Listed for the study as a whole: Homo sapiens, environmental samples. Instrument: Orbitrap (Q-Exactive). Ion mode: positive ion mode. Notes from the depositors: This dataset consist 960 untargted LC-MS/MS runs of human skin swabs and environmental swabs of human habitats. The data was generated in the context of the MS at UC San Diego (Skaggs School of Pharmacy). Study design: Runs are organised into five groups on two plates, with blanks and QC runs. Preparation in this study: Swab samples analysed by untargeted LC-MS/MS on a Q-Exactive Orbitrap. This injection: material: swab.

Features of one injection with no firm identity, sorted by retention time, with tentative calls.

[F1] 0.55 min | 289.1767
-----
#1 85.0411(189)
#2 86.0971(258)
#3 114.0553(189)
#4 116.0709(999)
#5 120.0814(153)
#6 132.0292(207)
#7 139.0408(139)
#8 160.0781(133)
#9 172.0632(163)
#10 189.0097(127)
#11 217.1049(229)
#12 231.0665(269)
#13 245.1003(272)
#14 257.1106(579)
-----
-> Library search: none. No confident formula. Precursor loses C8H13NO5 to 86.0971. Small ions: 116.0709 C5H10NO2+, 114.0553 C5H8NO2+, 86.0971 C5H12N+.

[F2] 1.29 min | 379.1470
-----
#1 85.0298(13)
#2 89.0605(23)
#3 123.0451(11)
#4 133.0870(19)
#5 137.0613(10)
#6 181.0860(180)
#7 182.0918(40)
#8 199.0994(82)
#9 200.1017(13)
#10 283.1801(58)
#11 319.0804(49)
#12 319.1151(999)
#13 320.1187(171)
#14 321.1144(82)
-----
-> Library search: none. Tentative formulas, best first: C16H24N2NaO7+ 0.15.

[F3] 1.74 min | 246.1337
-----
#1 76.0399(21)
#2 85.0289(351) "C4H5O2+"
#3 86.0242(388) "C3H4NO2+"
#4 86.0969(17)
#5 99.0808(55) "C6H11O+"
#6 102.0553(85) "C4H8NO2+"
#7 104.0345(82) "C3H6NO3+"
#8 132.0292(999) "C4H6NO4+"
#9 133.0327(55)
#10 156.1020(22)
#11 187.0963(73) "C9H15O4+ (loss of C2H5NO)"
#12 200.1280(116) "C10H18NO3+ (loss of CH2O2)"
#13 201.1313(18)
#14 246.1367(77) "C11H20NO5+ precursor"
-----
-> Likely formula C11H19NO5 ([M+H]+, ion C11H20NO5+). Class: Carboxylic acids and derivatives. (p = 0.85).
Chance of each structure for C11H19NO5 [M+H]+: 12% CCCCCC(=O)CC(NCC(=O)O)C(=O)O (in silico); 88% other

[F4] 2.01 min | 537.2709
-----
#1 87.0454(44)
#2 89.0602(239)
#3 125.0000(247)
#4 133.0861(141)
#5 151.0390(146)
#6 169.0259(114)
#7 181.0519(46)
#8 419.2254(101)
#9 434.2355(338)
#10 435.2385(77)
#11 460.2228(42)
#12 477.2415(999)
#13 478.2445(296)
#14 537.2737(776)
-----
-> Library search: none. No confident formula. Small ions: 89.0602 C4H9O2+.

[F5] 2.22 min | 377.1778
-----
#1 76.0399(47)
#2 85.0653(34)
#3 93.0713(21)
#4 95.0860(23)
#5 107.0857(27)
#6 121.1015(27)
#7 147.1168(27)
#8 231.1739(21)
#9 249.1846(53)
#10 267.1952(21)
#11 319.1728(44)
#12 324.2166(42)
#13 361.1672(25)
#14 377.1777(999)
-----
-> Composition C15H30NaO9+; not identified further. Another ion of the same compound would help confirm this.

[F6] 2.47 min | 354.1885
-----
#1 87.0446(52) "C4H7O2+"
#2 89.0602(138) "C4H9O2+"
#3 95.0496(70) "C6H7O+"
#4 99.0445(52) "C5H7O2+"
#5 107.0871(50)
#6 109.0651(70) "C7H9O+"
#7 114.0915(58) "C6H12NO+"
#8 117.0186(80) "C4H5O4+"
#9 123.0821(44)
#10 133.0860(73)
#11 279.1612(63)
#12 336.1786(77) "C16H27NNaO5+ (loss of H2O)"
#13 337.1795(54)
#14 354.1892(999) "C16H29NNaO6+ precursor"
-----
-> Likely formula C16H29NO6 ([M+Na]+, ion C16H29NNaO6+). This scan alone may not settle the call. (p = 0.71)

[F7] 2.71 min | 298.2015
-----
#1 76.0399(999) "C2H6NO2+"
#2 81.0704(454) "C6H9+"
#3 93.0703(348) "C7H9+"
#4 95.0860(491) "C7H11+"
#5 99.0444(528) "C5H7O2+"
#6 105.0702(288) "C8H9+"
#7 107.0858(522) "C8H11+"
#8 109.1015(238) "C8H13+"
#9 121.1013(525) "C9H13+"
#10 145.1011(289) "C11H13+"
#11 147.1167(526) "C11H15+"
#12 187.1480(840) "C14H19+"
#13 205.1586(445) "C14H21O+ (loss of C2H7NO3)"
#14 240.1591(260) "C13H22NO3+ (loss of C3H6O)"
-----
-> A weak lead: FA 14:2;O amide of glycine, C16H27NO4, [M+H]+. (p = 0.55)

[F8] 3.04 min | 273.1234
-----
#1 95.0860(55) "C7H11+"
#2 105.0702(44) "C8H9+"
#3 107.0495(187) "C7H7O+"
#4 107.0870(47)
#5 109.1015(52) "C8H13+"
#6 119.0857(61) "C9H11+"
#7 135.0806(48) "C9H11O+"
#8 155.1087(51)
#9 167.0851(64) "C13H11+"
#10 185.0961(60) "C13H13O+ (loss of C2H4N2O2)"
#11 213.0909(999) "C14H13O2+ (loss of CH4N2O)"
#12 214.0942(189)
#13 223.1441(62)
#14 257.1542(51)
-----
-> Ion formula probably C15H17N2O3+. (p = 0.57)

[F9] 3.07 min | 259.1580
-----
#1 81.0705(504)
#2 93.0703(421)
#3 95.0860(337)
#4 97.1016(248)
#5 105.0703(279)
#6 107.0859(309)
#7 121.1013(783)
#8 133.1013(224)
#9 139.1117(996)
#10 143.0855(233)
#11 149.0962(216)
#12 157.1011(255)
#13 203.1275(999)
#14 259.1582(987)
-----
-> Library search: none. No confident formula. Small ions: 139.1117 C9H15O+, 121.1013 C9H13+, 107.0859 C8H11+, 97.1016 C7H13+, 95.0860 C7H11+, 93.0703 C7H9+, 81.0705 C6H9+.

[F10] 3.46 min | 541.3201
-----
#1 80.0551(114)
#2 81.0705(92) "C6H9+"
#3 87.0446(388) "C4H7O2+"
#4 89.0602(984) "C4H9O2+"
#5 102.0680(105)
#6 107.0858(120) "C8H11+"
#7 109.1015(79) "C8H13+"
#8 125.0962(168) "C8H13O+"
#9 133.0860(579)
#10 177.1122(208) "C8H17O4+"
#11 215.1277(999) "C11H19O4+"
#12 216.1311(125)
#13 259.1537(132) "C13H23O5+"
#14 303.1797(87) "C15H27O6+"
-----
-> Likely formula C25H48O12 ([M+H]+, ion C25H49O12+). (p = 0.87).
Chance of each structure for C25H48O12 [M+H]+: 9% O=C(CCCCCCCC(=O)OCCOCCOCCOCCO)OCCOCCOCCOCCO (in silico); 7% O=C(O)CCCCCCCC(=O)OCCOCCOCCOCCOCCOCCOCCOCCO (in silico); 84% other

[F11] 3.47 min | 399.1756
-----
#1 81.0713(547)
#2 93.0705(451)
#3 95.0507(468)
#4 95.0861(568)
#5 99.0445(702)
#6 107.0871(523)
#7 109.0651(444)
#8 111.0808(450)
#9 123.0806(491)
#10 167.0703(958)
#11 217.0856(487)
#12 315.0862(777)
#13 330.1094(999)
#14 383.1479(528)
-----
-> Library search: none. Tentative formulas, best first: C18H27N2O8+ 0.15. Small ions: 123.0806 C8H11O+, 111.0808 C7H11O+, 109.0651 C7H9O+, 99.0445 C5H7O2+, 95.0861 C7H11+, 93.0705 C7H9+.

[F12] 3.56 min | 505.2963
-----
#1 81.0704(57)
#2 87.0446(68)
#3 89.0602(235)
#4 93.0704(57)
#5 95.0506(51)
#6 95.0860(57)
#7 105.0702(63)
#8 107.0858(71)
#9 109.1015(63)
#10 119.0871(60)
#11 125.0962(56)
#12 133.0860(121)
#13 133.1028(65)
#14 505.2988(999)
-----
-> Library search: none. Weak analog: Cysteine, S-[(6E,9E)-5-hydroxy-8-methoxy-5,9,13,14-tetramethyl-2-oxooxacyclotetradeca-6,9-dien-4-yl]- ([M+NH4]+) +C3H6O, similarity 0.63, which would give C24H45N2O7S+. No confident formula. Small ions: 125.0962 C8H13O+, 109.1015 C8H13+, 107.0858 C8H11+, 105.0702 C8H9+, 95.0860 C7H11+, 93.0704 C7H9+, 89.0602 C4H9O2+, 87.0446 C4H7O2+, 81.0704 C6H9+.

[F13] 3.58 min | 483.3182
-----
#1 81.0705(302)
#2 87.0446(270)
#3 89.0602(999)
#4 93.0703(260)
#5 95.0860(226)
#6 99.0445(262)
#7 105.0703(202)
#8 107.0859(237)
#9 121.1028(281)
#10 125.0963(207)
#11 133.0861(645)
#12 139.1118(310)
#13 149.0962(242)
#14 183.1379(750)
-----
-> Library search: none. No confident formula. Small ions: 149.0962 C10H13O+, 139.1118 C9H15O+, 125.0963 C8H13O+, 107.0859 C8H11+, 105.0703 C8H9+, 99.0445 C5H7O2+, 95.0860 C7H11+, 93.0703 C7H9+, 89.0602 C4H9O2+, 87.0446 C4H7O2+, 81.0705 C6H9+.

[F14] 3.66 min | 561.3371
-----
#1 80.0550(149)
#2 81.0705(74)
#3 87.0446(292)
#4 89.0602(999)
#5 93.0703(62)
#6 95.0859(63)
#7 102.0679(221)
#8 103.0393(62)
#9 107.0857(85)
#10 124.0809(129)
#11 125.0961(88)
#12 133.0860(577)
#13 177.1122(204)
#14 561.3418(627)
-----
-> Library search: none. Tentative formulas, best first: C27H49N2O10+ 0.18. Small ions: 125.0961 C8H13O+, 107.0857 C8H11+, 103.0393 C4H7O3+, 95.0859 C7H11+, 93.0703 C7H9+, 89.0602 C4H9O2+, 87.0446 C4H7O2+, 81.0705 C6H9+.

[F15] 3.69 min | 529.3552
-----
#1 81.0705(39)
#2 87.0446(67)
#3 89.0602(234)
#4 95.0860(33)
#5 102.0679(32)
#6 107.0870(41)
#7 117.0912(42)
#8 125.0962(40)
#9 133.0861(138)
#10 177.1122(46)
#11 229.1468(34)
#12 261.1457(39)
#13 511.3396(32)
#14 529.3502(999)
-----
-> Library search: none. No confident formula. Small ions: 125.0962 C8H13O+, 117.0912 C6H13O2+, 95.0860 C7H11+, 89.0602 C4H9O2+, 87.0446 C4H7O2+, 81.0705 C6H9+.

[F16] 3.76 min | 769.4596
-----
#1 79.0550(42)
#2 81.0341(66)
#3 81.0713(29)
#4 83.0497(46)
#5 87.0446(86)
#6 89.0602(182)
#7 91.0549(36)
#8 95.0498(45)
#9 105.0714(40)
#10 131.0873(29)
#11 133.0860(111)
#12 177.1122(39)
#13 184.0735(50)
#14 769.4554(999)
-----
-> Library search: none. No confident formula. Small ions: 95.0498 C6H7O+, 91.0549 C7H7+, 89.0602 C4H9O2+, 87.0446 C4H7O2+, 83.0497 C5H7O+, 81.0341 C5H5O+, 79.0550 C6H7+.

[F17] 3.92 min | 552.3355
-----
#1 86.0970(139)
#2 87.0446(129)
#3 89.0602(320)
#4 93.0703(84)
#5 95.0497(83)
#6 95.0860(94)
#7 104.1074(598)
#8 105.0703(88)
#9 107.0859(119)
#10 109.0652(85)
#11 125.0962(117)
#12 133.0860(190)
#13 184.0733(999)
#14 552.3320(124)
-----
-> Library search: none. Tentative formulas, best first: C30H50NO6S+ 0.27. Small ions: 125.0962 C8H13O+, 109.0652 C7H9O+, 107.0859 C8H11+, 105.0703 C8H9+, 104.1074 C5H14NO+, 95.0860 C7H11+, 95.0497 C6H7O+, 93.0703 C7H9+, 89.0602 C4H9O2+, 87.0446 C4H7O2+, 86.0970 C5H12N+.

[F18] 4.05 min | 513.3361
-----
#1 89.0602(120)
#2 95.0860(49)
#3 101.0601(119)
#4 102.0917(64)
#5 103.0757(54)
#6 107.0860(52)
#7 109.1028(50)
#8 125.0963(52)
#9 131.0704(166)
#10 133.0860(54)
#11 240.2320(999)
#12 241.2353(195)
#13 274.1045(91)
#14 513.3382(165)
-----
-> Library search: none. No confident formula. Small ions: 131.0704 C6H11O3+, 125.0963 C8H13O+, 107.0860 C8H11+, 103.0757 C5H11O2+, 102.0917 C5H12NO+, 101.0601 C5H9O2+, 89.0602 C4H9O2+.

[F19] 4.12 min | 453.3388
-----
#1 81.0704(664) "C6H9+"
#2 93.0704(629) "C7H9+"
#3 95.0860(678) "C7H11+"
#4 105.0703(610) "C8H9+"
#5 107.0859(999) "C8H11+"
#6 109.1015(737) "C8H13+"
#7 119.0857(629) "C9H11+"
#8 121.1014(471) "C9H13+"
#9 125.0963(521) "C8H13O+"
#10 133.1012(539)
#11 145.1011(541) "C11H13+"
#12 147.1168(878) "C11H15+"
#13 149.0961(760) "C10H13O+"
#14 453.3379(398) "C30H45O3+ precursor"
-----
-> Likely formula C30H44O3 ([M+H]+, ion C30H45O3+). Class: Prenol lipids. (p = 0.84)

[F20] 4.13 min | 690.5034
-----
#1 75.0447(453) "C3H7O2+"
#2 87.0446(165) "C4H7O2+"
#3 89.0602(473) "C4H9O2+"
#4 97.0652(211) "C6H9O+"
#5 99.0809(252) "C6H11O+"
#6 113.0600(279) "C6H9O2+"
#7 115.0756(743) "C6H11O2+"
#8 117.0913(508) "C6H13O2+"
#9 133.0860(999)
#10 173.1173(599) "C9H17O3+"
#11 175.1328(166) "C9H19O3+"
#12 191.1277(476) "C9H19O4+"
#13 249.1691(207) "C12H25O5+"
#14 307.2110(123) "C15H31O6+"
-----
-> Likely formula C33H68O13 ([M+NH4]+, ion C33H72NO13+). (p = 0.82)

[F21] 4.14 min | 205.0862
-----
#1 93.0703(85) "C7H9+"
#2 105.0702(151) "C8H9+"
#3 119.0493(101) "C8H7O+ (loss of C4H6O2)"
#4 121.1015(112) "C9H13+ (loss of C3O3)"
#5 145.1012(86)
#6 147.0440(121) "C9H7O2+ (loss of C3H6O)"
#7 147.1169(149)
#8 149.0960(124) "C10H13O+ (loss of C2O2)"
#9 151.0753(85) "C9H11O2+ (loss of C3H2O)"
#10 164.0467(131) "C9H8O3+•"
#11 175.1117(551)
#12 176.1150(96)
#13 179.0702(169) "C10H11O3+ (loss of C2H2)"
#14 205.0858(999) "C12H13O3+ precursor"
-----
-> Composition C12H13O3+; not identified further. (p = 1.00)

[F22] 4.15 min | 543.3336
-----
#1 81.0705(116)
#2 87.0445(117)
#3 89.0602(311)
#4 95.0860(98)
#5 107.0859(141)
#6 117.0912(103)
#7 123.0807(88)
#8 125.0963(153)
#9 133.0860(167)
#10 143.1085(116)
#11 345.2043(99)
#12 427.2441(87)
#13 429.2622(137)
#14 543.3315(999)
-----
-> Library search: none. No confident formula. Small ions: 125.0963 C8H13O+, 123.0807 C8H11O+, 117.0912 C6H13O2+, 107.0859 C8H11+, 95.0860 C7H11+, 89.0602 C4H9O2+, 87.0445 C4H7O2+, 81.0705 C6H9+.

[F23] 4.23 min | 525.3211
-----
#1 81.0712(68)
#2 87.0446(57) "C4H7O2+"
#3 89.0603(131)
#4 93.0704(71) "C7H9+"
#5 95.0496(53) "C6H7O+"
#6 95.0861(63) "C7H11+"
#7 99.0445(61) "C5H7O2+"
#8 107.0860(84) "C8H11+"
#9 109.0651(60) "C7H9O+"
#10 109.1015(60) "C8H13+"
#11 125.0963(65) "C8H13O+"
#12 133.0860(80)
#13 145.1013(54) "C11H13+"
#14 525.3201(999) "C30H46NaO6+ precursor"
-----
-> Ion formula probably C30H46NaO6+. Another ion of the same compound would help confirm this. (p = 0.59)

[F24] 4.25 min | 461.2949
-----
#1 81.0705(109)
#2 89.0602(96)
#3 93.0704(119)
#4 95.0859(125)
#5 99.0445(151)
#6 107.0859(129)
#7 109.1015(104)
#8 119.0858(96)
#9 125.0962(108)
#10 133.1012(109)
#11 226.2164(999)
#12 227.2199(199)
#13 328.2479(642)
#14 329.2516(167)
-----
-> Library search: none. No confident formula. Small ions: 125.0962 C8H13O+, 119.0858 C9H11+, 109.1015 C8H13+, 107.0859 C8H11+, 99.0445 C5H7O2+, 95.0859 C7H11+, 93.0704 C7H9+, 89.0602 C4H9O2+, 81.0705 C6H9+.

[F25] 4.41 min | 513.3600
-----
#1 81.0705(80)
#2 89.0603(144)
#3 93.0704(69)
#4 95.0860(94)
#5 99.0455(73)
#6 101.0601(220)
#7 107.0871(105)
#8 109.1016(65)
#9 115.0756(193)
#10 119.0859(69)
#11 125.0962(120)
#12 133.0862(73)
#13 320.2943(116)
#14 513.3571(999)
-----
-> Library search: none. No confident formula. Small ions: 125.0962 C8H13O+, 119.0859 C9H11+, 115.0756 C6H11O2+, 109.1016 C8H13+, 101.0601 C5H9O2+, 95.0860 C7H11+, 93.0704 C7H9+, 89.0603 C4H9O2+, 81.0705 C6H9+.

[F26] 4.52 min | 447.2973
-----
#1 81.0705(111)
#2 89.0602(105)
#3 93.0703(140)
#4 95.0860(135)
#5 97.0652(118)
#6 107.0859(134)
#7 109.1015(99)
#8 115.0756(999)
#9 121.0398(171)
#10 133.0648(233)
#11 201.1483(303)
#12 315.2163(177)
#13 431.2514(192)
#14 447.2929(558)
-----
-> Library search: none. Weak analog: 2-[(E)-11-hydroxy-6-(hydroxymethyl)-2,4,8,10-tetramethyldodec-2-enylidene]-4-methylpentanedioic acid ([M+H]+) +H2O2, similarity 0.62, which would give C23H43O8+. No confident formula. Small ions: 115.0756 C6H11O2+, 109.1015 C8H13+, 107.0859 C8H11+, 97.0652 C6H9O+, 95.0860 C7H11+, 93.0703 C7H9+, 89.0602 C4H9O2+, 81.0705 C6H9+.

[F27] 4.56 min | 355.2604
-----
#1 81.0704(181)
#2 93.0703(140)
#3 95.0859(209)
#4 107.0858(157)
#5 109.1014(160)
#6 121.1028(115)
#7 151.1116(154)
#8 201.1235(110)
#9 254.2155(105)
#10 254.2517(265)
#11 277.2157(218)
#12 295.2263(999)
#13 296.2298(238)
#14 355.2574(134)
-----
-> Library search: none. No confident formula. Small ions: 109.1014 C8H13+, 107.0858 C8H11+, 95.0859 C7H11+, 93.0703 C7H9+, 81.0704 C6H9+.

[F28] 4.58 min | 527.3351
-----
#1 81.0704(108) "C6H9+"
#2 85.0290(209) "C4H5O2+"
#3 87.0446(624) "C4H7O2+"
#4 89.0603(225)
#5 93.0703(98) "C7H9+"
#6 95.0859(125) "C7H11+"
#7 99.0445(101) "C5H7O2+"
#8 107.0859(145) "C8H11+"
#9 117.0912(228) "C6H13O2+"
#10 125.0962(120) "C8H13O+"
#11 133.0860(130)
#12 145.0515(119)
#13 175.1354(104)
#14 527.3356(999) "C30H48NaO6+ precursor"
-----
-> Likely formula C30H48O6 ([M+Na]+, ion C30H48NaO6+). This scan alone may not settle the call. (p = 0.87)

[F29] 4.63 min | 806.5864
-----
#1 75.0447(492) "C3H7O2+"
#2 87.0447(117) "C4H7O2+"
#3 89.0602(223) "C4H9O2+"
#4 97.0652(229) "C6H9O+"
#5 99.0809(302) "C6H11O+"
#6 113.0599(322) "C6H9O2+"
#7 115.0756(855) "C6H11O2+"
#8 117.0913(729) "C6H13O2+"
#9 133.0860(999)
#10 173.1172(673) "C9H17O3+"
#11 175.1329(217) "C9H19O3+"
#12 191.1277(505) "C9H19O4+"
#13 231.1591(120) "C12H23O4+"
#14 249.1692(218) "C12H25O5+"
-----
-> Likely formula C39H80O15 ([M+NH4]+, ion C39H84NO15+). (p = 0.74)
